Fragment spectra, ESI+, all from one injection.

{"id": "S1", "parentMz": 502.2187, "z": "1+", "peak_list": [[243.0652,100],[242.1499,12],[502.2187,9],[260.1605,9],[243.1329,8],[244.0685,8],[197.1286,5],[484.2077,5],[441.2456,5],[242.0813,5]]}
Tentative formulas, best first: C25H32N3O8+ (score 0.62, explains 87%). If right, neutral C25H31N3O8, [M+H]+. Assuming C25H32N3O8+: assigned ions: 484.2077 C25H30N3O7+, 260.1605 C11H22N3O4+, 243.1329 C11H19N2O4+, 243.0652 C14H11O4+, 242.1499 C11H20N3O3+, 242.0813 C14H12NO3+, 197.1286 C10H17N2O2+. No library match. tR 4.1 min.

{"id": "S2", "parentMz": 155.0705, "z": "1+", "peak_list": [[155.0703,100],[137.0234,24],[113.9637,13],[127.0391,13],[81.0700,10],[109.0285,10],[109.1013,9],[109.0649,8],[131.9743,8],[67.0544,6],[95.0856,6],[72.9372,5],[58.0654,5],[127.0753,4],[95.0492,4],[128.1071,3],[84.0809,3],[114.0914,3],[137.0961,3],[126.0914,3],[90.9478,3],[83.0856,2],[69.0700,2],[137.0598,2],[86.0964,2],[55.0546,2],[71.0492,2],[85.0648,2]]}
Mass differences fit C2H4 to 127.0391, CH2O2 to 109.0649, C2H6O to 109.0285, C2H2O3 to 81.0700. Small ions: 127.0753 C7H11O2+, 127.0391 C6H7O3+, 109.0649 C7H9O+, 109.0285 C6H5O2+, 95.0856 C7H11+, 95.0492 C6H7O+, 85.0648 C5H9O+, 83.0856 C6H11+, 81.0700 C6H9+, 71.0492 C4H7O+, 69.0700 C5H9+, 67.0544 C5H7+, 55.0546 C4H7+. Formula: undetermined. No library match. tR 4.0 min.

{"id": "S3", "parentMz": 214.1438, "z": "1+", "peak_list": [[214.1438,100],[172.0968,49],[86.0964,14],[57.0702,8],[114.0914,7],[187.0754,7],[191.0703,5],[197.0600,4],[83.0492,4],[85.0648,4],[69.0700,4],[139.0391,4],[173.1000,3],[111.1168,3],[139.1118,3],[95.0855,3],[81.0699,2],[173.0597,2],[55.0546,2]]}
Likely formula C11H19NO3 ([M+H]+, ion C11H20NO3+). Estimated probability 0.84. tR 4.0 min.
Assigned peaks: 55.0546 = C4H7+; 57.0702 = C4H9+; 69.0700 = C5H9+; 81.0699 = C6H9+; 83.0492 = C5H7O+; 85.0648 = C5H9O+; 86.0964 = C5H12N+; 95.0855 = C7H11+; 111.1168 = C8H15+; 114.0914 = C6H12NO+; 139.1118 = C9H15O+ (loss of C2H5NO2); 172.0968 = C8H14NO3+ (loss of C3H6); 214.1438 = precursor

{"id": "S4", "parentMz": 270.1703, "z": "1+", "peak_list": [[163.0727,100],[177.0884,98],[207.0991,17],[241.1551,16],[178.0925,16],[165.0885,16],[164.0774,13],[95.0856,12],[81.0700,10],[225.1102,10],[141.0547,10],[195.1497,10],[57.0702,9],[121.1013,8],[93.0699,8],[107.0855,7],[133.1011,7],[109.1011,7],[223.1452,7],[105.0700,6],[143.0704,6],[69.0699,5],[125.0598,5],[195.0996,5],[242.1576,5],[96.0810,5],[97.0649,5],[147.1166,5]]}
Likely formula C14H20O4 ([M+NH4]+, ion C14H24NO4+). Much of the strong signal is not assigned to this ion. tR 4.0 min.

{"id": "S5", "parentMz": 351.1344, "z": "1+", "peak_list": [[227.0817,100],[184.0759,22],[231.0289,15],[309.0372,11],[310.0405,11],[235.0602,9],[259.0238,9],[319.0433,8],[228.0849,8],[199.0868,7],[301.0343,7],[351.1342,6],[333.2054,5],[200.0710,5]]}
Tentative formulas, best first: C20H19N2O4+ (score 0.09, explains 42%). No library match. tR 4.0 min.

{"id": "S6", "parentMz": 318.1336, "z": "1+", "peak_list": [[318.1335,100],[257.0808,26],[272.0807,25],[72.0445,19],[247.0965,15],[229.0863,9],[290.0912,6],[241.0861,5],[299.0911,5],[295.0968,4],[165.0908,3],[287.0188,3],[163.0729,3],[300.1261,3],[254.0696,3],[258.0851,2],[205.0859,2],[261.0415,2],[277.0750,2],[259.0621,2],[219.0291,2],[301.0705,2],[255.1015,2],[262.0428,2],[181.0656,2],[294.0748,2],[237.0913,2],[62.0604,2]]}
Small ions: 72.0445 C3H6NO+, 62.0604 C2H8NO+. Formula: undetermined. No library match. tR 4.1 min.

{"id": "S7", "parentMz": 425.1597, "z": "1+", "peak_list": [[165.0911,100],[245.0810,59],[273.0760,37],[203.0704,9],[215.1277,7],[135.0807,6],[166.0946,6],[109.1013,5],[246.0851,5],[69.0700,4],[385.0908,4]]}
Best ion formula, uncertain: C24H25O7+. A better scan would help confirm this. Estimated probability 0.71. tR 4.1 min.
Assigned peaks: 69.0700 = C5H9+; 109.1013 = C8H13+; 135.0807 = C9H11O+; 165.0911 = C10H13O2+; 203.0704 = C12H11O3+; 245.0810 = C14H13O4+; 273.0760 = C15H13O5+

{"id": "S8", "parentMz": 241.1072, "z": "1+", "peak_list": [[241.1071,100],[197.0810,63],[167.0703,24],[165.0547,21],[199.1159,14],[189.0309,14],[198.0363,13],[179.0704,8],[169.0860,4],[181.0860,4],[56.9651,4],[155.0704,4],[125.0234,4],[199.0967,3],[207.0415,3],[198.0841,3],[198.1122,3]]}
Likely formula C12H16O5 ([M+H]+, ion C12H17O5+). Estimated probability 0.89. tR 4.1 min.
Possible structures for C12H16O5 [M+H]+ (probability): COC(=O)C1=C2CCC3(CC2OC1)OCCO3: 0.12; COC(=O)C1C(=O)CC2CC3(CC21)OCCO3: 0.08; COc1c2c(oc(=O)c1C)C(C)(O)C(C)OC2 (in silico): 0.06; COC(=O)C1=CC(C)CC(=O)C1C1OCCO1: 0.06; COC1=CC(=O)OC12CCC1(CC2)OCCO1: 0.03; other: 0.65
Assigned peaks: 125.0234 = C6H5O3+; 155.0704 = C8H11O3+ (loss of C4H6O2); 165.0547 = C9H9O3+ (loss of C3H8O2); 167.0703 = C9H11O3+ (loss of C3H6O2); 169.0860 = C9H13O3+ (loss of C3H4O2); 179.0704 = C10H11O3+ (loss of C2H6O2); 181.0860 = C10H13O3+ (loss of C2H4O2); 197.0810 = C10H13O4+ (loss of C2H4O); 199.0967 = C10H15O4+ (loss of C2H2O); 241.1071 = precursor

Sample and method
Source: Alternaria
Instrument: Q Exactive
Material: fungal culture extract
Extract: ethyl acetate
Time: 3 weeks
Method: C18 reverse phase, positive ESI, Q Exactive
Dataset: Chemical and Genetic Fungal Diversity
